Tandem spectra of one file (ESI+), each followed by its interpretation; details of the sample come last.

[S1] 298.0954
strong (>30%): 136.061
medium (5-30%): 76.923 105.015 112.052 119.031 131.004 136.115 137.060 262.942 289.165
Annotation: C11H16N5O3S+; most likely C11H15N5O3S as [M+H]+. No structure assigned. (p = 0.79). Elutes at 2.2 min.
Annotated peaks: m/z 136.061 C5H6N5+ (C6H10O3S lost) | m/z 137.060 C8H9O2+ (C3H7N5OS lost)

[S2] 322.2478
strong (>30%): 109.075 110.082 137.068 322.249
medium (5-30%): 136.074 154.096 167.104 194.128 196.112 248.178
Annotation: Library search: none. No formula scored well. Elutes at 4.3 min.

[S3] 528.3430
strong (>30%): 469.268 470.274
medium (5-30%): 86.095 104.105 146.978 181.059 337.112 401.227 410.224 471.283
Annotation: Ion formula probably C26H52NNaO6P+. (p = 0.68). Elutes at 6.3 min.
Annotated peaks: m/z 469.268 C23H43NaO6P+ (C3H9N lost) | m/z 471.283 C23H45NaO6P+ (C3H7N lost)

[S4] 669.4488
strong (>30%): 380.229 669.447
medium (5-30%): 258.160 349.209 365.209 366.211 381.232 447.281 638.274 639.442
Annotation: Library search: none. No formula scored well. Losses from the precursor: CH2O to 639.442. Elutes at 7.5 min.

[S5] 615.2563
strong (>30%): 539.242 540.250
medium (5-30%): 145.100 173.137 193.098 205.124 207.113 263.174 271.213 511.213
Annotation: Ion formula probably C35H36N4NaO5+. Another ion of the same compound would help confirm this. (p = 0.71). Elutes at 8.1 min.

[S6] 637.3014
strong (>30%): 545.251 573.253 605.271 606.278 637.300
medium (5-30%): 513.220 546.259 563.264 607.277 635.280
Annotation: Ion formula probably C37H41N4O6+. Class: Tetrapyrroles and derivatives. (p = 0.70). Elutes at 8.9 min.
Possible structures for C37H40N4O6 [M+H]+ (probability): C=Cc1c(C)c2cc3nc(c(CC(=O)OC)c4nc(cc5[nH]c(cc1[nH]2)c(C)c5CC)C(C)=C4C(=O)OC)C(=CCC(=O)OC)C3C: 30% | C=Cc1c(C)c2cc3[nH]c(cc4nc(c(CC(=O)OC)c5nc(cc1[nH]2)C(C)=C5C(=O)OC)C(CCC(=O)OC)C4C)c(C)c3C=C: 15% | C=Cc1c2[nH]c(c1C)C=C1NC(=C3c4[nH]c(c(C)c4C(=O)C3C(=O)OC)C=c3[nH]c(c(C=O)c3CC)=C2)C(CCC(=O)OCC)C1C: 8% | something else: 47%
Annotated peaks: m/z 513.220 C34H29N2O3+ (C3H12N2O3 lost) | m/z 546.259 C31H36N3O6+ (C6H5N lost) | m/z 563.264 C34H35N4O4+ (C3H6O2 lost) | m/z 573.253 C35H33N4O4+ (C2H8O2 lost) | m/z 605.271 C36H37N4O5+ (CH4O lost) | m/z 637.300 C37H41N4O6+ (precursor)

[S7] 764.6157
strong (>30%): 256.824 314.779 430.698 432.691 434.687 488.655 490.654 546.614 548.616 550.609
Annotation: Ion formula probably C42H87NO8P+. Some main peaks are unassigned, so the spectrum may be mixed. Elutes at 11.2 min.

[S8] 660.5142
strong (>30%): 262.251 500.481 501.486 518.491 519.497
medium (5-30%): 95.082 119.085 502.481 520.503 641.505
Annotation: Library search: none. No formula scored well. Losses from the precursor: C2H8NO4P to 519.497. Elutes at 13.2 min.

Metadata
Sample origin: Porites
Instrument: maXis
Study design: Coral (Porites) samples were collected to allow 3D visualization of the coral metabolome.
Sample: material: coral tissue
Dataset: 3D Coral Metabolomics
Tags: coral
MassIVE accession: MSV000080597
